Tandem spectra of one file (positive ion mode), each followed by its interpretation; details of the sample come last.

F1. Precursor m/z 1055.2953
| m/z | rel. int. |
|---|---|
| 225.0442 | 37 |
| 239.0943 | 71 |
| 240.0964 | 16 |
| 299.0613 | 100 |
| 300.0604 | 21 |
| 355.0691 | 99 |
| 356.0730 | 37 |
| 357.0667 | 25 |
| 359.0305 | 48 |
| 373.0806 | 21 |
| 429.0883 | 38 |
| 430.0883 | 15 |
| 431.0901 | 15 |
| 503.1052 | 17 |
Likely siloxane background ion. Elutes at 8.1 min.

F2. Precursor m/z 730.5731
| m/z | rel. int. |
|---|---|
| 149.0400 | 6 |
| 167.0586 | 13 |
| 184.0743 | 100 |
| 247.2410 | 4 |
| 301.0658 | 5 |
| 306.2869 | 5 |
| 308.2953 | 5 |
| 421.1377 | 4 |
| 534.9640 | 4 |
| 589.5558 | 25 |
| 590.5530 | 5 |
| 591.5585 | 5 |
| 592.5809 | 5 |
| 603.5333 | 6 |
The ion is C41H81NO7P+. Elutes at 8.2 min.

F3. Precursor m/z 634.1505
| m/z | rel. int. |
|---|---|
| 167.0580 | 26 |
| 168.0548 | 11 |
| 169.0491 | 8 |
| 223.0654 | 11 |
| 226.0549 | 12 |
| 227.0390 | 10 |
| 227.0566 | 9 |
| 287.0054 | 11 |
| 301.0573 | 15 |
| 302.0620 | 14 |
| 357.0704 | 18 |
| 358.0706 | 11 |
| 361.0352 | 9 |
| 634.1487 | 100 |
Fragments with one fitting formula: 168.0548 C10H6N3+. No formula scored well. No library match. Elutes at 8.3 min.

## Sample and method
MS platform: maXis
Sample: run type: blank; method: C18 reversed phase LC, maXis Q-TOF, ESI positive
Study: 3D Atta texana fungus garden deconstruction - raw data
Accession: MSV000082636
